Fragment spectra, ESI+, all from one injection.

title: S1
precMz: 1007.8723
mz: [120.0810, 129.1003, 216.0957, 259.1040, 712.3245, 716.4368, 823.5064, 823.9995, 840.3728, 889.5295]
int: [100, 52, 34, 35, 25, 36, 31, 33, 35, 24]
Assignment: Small ions: 120.0810 C8H10N+. Often a marker: 120.0810 (phenylalanine immonium); isomers are possible. RT = 421 s

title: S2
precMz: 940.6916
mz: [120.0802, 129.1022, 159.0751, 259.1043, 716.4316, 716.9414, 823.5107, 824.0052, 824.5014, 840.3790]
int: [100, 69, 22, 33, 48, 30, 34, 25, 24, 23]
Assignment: Small ions: 120.0802 C8H10N+. Often a marker: 120.0802 (phenylalanine immonium); isomers are possible. RT = 423 s

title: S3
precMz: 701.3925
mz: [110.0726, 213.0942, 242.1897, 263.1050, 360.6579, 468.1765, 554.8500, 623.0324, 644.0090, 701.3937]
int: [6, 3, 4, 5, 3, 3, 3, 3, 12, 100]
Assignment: Best ion formula, uncertain: C30H62NaO16+. Another ion of the same compound would help confirm this. RT = 248 s

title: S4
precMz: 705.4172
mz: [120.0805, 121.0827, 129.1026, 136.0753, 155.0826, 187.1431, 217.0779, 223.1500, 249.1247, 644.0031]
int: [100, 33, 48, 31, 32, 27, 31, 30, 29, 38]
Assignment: Small ions: 129.1026 C6H13N2O+, 120.0805 C8H10N+. Often a marker: 120.0805 (phenylalanine immonium); isomers are possible. RT = 422 s

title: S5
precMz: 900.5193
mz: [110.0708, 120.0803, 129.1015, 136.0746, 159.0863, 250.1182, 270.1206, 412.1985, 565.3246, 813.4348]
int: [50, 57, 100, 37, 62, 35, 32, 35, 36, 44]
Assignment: Small ions: 120.0803 C8H10N+. Often a marker: 120.0803 (phenylalanine immonium); isomers are possible. RT = 420 s

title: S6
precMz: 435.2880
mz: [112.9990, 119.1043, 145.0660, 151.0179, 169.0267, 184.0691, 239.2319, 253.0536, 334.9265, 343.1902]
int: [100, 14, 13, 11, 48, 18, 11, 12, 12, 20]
ann: ["CH6O4P+", null, null, null, null, null, null, null, null, null]
Assignment: Best ion formula, uncertain: C22H44O6P+. A better scan would help confirm this. RT = 671 s.
Candidates, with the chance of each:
- (4-octadecanoyloxy-3-oxobutyl)phosphonic acid, CCCCCCCCCCCCCCCCCC(=O)OCC(=O)CCP(=O)(O)O as [M+H]+: 11%
- CCCCCCCCCCCCCCCCCC(=O)OCC(O)COP(=O)(O)OC as [M+H-H2O]+: 9%
- CCC(=O)CCCCCCCCCCCCCCCOC1COP(=O)(O)CC1O as [M+H]+: 8%
- CCC(=O)CCCCCCCCCCCCCCCOC1CP(=O)(O)OCC1O as [M+H]+: 7%
- other: 65%

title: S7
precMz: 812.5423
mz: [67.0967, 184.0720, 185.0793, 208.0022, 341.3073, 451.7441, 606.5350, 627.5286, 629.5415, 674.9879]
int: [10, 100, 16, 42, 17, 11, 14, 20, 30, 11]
ann: [null, "C5H15NO4P+", "C9H13O4+", null, null, null, null, null, null, null]
Assignment: A weak lead: PS 38:4, C44H78NO10P, [M+H]+. RT = 721 s

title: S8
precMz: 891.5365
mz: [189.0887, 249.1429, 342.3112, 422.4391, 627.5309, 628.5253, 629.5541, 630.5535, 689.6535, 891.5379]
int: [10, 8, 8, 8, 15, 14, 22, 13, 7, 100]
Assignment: Best ion formula, uncertain: C47H81NaO12P+. Another ion of the same compound would help confirm this. RT = 632 s

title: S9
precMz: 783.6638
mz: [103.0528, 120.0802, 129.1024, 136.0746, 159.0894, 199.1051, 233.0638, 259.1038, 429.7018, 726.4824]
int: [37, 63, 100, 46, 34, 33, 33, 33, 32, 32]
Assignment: Small ions: 120.0802 C8H10N+. Often a marker: 120.0802 (phenylalanine immonium); isomers are possible. RT = 453 s

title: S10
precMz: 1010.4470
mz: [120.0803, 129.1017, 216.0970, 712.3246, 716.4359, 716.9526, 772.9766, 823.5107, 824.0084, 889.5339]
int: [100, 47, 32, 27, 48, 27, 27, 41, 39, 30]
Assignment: Small ions: 120.0803 C8H10N+. Often a marker: 120.0803 (phenylalanine immonium); isomers are possible. RT = 413 s

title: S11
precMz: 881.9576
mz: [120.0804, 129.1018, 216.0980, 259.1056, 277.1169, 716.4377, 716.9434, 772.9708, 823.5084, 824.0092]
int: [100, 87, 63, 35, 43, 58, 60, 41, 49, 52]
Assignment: Small ions: 120.0804 C8H10N+. Often a marker: 120.0804 (phenylalanine immonium); isomers are possible. RT = 409 s

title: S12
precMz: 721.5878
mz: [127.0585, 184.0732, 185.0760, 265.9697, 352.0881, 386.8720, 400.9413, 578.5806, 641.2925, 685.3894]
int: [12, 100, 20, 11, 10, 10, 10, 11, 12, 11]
ann: [null, "C5H15NO4P+", null, null, null, null, null, null, null, null]
Assignment: Best ion formula, uncertain: C39H82N2O7P+. A better scan would help confirm this. RT = 731 s

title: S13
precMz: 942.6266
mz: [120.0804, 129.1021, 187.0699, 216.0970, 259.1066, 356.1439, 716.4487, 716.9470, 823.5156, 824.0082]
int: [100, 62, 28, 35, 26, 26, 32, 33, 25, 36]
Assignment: Small ions: 120.0804 C8H10N+. Often a marker: 120.0804 (phenylalanine immonium); isomers are possible. RT = 409 s

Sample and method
Organism or sample type: Homo sapiens
MS platform: maXis
Preparation in this study: 2013 protocol into aqueous and organic fractions; UPLC-QTOF MS on a maXis instrument.
This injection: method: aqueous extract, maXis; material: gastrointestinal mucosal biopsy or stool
Project: Human dataset
MassIVE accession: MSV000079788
